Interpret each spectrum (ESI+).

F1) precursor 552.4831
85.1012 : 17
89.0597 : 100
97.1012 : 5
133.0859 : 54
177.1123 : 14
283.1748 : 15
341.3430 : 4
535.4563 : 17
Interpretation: [M+NH4]+ of C30H62O7; a weak lead is CCCCCCCCCCCCCCCCCCOCCOCCOCCOCCOCCOCCO or something close to it. Likely class: Organooxygen compounds. Observed at 6.2 min.
Chance of each structure for C30H62O7 [M+NH4]+: CCCCCCCCCCCCCCCCCCOCCOCCOCCOCCOCCOCCO 64%; not listed 36%

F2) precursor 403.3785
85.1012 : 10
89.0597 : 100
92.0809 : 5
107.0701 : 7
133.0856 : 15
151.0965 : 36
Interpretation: Peaks explained: 151.0965 C6H15O4+, 107.0701 C4H11O3+, 85.1012 C6H13+. [M+H]+ of C24H50O4; a weak lead is 2-[2-(2-octadecoxyethoxy)ethoxy]ethanol, CCCCCCCCCCCCCCCCCCOCCOCCOCCO or something close to it. Likely class: Organooxygen compounds. Observed at 6.2 min.
Chance of each structure for C24H50O4 [M+H]+: 2-[2-(2-octadecoxyethoxy)ethoxy]ethanol, CCCCCCCCCCCCCCCCCCOCCOCCOCCO 59%; CC(C)CCCCCCCCCCCCCCCOCCOCCOCCO (in silico) 4%; not listed 37%

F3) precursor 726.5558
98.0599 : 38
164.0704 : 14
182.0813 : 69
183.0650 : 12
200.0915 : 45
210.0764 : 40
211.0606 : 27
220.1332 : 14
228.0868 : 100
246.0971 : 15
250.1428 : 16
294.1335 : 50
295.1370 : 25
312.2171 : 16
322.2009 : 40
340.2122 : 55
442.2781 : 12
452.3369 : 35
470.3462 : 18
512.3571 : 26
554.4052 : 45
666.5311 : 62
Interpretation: Unknown. Observed at 6.5 min.

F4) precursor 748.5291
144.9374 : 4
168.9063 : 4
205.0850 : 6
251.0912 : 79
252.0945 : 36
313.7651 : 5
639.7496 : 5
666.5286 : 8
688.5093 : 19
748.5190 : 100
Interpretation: Formula candidates: C43H75NO7P+ 0.65. The first would be C43H74NO7P as [M+H]+. Under C43H75NO7P+: fragment formulas: 688.5093 C41H71NO5P+, 205.0850 C12H13O3+. Losses from the precursor: C2H4O2 to 688.5093. Observed at 6.6 min.

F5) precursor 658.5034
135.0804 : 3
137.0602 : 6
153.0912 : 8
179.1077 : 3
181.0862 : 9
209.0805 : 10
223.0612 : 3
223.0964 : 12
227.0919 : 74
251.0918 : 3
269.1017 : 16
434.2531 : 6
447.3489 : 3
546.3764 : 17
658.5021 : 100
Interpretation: Formula candidates: C40H68NO6+ 0.79. Under C40H68NO6+: fragment formulas: 546.3764 C32H52NO6+, 269.1017 C13H17O6+, 227.0919 C11H15O5+, 223.0964 C12H15O4+. Observed at 6.7 min.

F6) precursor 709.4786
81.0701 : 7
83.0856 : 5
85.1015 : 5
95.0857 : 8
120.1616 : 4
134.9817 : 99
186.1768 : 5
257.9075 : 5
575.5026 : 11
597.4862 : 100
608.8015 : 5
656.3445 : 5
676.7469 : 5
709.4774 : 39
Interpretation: Peaks explained: 134.9817 CH5NaO4P+, 95.0857 C7H11+, 83.0856 C6H11+, 81.0701 C6H9+. Likely formula C38H71O8P ([M+Na]+, ion C38H71NaO8P+). Likely class: Glycerophospholipids. Observed at 6.8 min.
Chance of each structure for C38H71O8P [M+Na]+: CCCCCC=CCC=CCCCCCCCC(=O)OC(COC(=O)CCCCCCCCCCCCCCC)COP(=O)(O)OC 30%; CCCCCC=CCC=CCCCCCCCC(=O)OCC(COP(=O)(O)OC)OC(=O)CCCCCCCCCCCCCCC (in silico) 5%; CCCCCCC=CCC=CCCCCCCCC(=O)OC(COC(=O)CCCCCCCCCCCCCC)COP(=O)(O)OC 4%; CCCCCC=CCC=CCCCCCCCCCC(=O)OC(COC(=O)CCCCCCCCCCCCC)COP(=O)(O)OC 3%; not listed 58%

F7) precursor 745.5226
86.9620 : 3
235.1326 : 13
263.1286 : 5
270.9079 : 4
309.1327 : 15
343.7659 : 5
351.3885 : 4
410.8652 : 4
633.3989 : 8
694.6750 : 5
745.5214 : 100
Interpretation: Formula candidates: C37H78O12P+ 0.24. Observed at 6.9 min.

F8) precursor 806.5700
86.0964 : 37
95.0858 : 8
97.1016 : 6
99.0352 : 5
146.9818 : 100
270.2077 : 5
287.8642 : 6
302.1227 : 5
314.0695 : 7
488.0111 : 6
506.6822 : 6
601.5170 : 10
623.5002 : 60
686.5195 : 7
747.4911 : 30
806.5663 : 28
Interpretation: Fragment formulas: 747.4911 C41H73NaO8P+, 270.2077 C15H28NO3+, 146.9818 C2H5NaO4P+, 97.1016 C7H13+, 95.0858 C7H11+, 86.0964 C5H12N+. Best ion formula, uncertain: C44H82NNaO8P+. Likely class: Glycerophospholipids. Observed at 7.2 min.

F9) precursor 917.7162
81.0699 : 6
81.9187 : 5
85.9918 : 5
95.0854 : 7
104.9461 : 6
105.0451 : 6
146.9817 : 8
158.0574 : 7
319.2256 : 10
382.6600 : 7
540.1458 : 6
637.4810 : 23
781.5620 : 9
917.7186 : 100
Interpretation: Best ion formula, uncertain: C57H98NaO7+. A better scan would help confirm this. Observed at 7.2 min.

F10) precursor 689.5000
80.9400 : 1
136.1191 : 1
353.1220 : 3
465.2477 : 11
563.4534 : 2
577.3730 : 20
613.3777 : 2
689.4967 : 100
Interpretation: Formula candidates: C41H69O8+ 0.76. The first would be C41H68O8 as [M+H]+. Observed at 7.3 min.

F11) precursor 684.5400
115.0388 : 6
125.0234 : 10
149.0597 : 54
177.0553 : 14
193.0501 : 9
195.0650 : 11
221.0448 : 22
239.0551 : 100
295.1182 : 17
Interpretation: Low-mass fragments fit 125.0234 C6H5O3+, 115.0388 C5H7O3+. Observed at 7.3 min.

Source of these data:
Source: Zea mays
MS platform: Q-Exactive
Preparation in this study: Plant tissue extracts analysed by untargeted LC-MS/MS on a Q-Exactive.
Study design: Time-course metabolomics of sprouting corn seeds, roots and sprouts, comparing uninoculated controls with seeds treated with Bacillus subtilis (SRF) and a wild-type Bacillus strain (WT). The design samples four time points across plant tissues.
This injection: material: root; time: time point T4; treatment: uninoculated control
Title: Corn Time Laps II
